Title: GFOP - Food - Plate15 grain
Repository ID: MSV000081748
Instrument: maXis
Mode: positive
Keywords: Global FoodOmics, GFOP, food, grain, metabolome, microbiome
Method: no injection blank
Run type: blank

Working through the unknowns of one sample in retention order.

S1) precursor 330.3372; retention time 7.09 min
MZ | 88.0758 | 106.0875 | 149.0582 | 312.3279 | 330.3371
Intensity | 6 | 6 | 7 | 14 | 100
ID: Tentative composition C20H44NO2+.

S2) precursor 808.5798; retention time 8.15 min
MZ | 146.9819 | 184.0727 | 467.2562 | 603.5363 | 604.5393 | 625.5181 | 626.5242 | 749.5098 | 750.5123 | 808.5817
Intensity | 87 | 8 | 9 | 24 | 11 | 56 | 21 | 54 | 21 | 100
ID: Likely formula C44H84NO8P ([M+Na]+, ion C44H84NNaO8P+).
Peaks:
146.9819 C2H5NaO4P+
603.5363 C39H71O4+
749.5098 C41H75NaO8P+ (C3H9N lost)
808.5817 precursor

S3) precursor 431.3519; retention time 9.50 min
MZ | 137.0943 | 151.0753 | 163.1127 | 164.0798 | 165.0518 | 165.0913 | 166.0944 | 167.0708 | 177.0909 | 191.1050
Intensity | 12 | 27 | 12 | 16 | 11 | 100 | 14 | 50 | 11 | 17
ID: Formula candidates: C28H47O3+ 0.68. Under C28H47O3+: assigned ions: 177.0909 C11H13O2+, 167.0708 C9H11O3+, 165.0913 C10H13O2+, 151.0753 C9H11O2+.

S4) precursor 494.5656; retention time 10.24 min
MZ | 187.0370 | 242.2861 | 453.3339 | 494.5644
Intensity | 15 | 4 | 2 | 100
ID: Tentative composition C34H72N+.

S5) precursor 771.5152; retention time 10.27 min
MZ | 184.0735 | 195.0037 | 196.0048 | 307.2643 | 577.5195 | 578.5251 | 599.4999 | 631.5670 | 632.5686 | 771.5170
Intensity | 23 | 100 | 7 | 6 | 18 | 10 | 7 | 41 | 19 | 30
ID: Tentative composition C40H77NaO10P+.
Peaks:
184.0735 C9H12O4+•
195.0037 C3H9NaO6P+
771.5170 precursor

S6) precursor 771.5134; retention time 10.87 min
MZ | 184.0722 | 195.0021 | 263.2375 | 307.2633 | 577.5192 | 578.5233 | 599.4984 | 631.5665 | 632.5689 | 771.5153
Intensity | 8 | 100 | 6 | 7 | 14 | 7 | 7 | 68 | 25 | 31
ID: Tentative composition C40H77NaO10P+.
Peaks:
195.0021 C3H9NaO6P+
599.4984 C37H68NaO4+ (C3H9O6P lost)
631.5665 C39H76NaO4+ (CHO6P lost)
771.5153 precursor

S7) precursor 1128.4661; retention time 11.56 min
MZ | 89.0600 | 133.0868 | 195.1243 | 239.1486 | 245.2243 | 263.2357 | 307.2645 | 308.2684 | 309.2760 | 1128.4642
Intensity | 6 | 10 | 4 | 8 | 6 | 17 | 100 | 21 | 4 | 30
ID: By mass alone: 133.0868 C6H13O3+, 89.0600 C4H9O2+.

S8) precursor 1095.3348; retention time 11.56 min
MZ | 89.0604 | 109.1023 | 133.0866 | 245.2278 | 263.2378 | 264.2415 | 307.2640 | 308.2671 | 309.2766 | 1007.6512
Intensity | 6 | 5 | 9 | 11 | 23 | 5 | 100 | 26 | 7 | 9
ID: By mass alone: 133.0866 C6H13O3+, 89.0604 C4H9O2+.

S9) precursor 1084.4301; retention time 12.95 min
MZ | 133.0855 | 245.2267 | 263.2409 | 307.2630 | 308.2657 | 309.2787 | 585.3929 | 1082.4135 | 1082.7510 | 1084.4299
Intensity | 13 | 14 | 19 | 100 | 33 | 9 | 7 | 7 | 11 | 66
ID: Not annotated.

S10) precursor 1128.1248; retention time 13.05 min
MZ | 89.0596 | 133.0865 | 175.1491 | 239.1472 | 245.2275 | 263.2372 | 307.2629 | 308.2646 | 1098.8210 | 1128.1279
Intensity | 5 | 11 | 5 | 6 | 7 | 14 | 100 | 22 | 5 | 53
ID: By mass alone: 133.0865 C6H13O3+, 89.0596 C4H9O2+.

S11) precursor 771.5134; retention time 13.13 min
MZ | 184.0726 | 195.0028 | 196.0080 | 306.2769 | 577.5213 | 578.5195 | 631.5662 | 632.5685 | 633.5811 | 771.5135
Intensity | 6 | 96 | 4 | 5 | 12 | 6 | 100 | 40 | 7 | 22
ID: Tentative composition C40H77NaO10P+.
Peaks:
195.0028 C3H9NaO6P+
577.5213 C37H69O4+ (C3H8NaO6P lost)
631.5662 C39H76NaO4+ (CHO6P lost)
771.5135 precursor
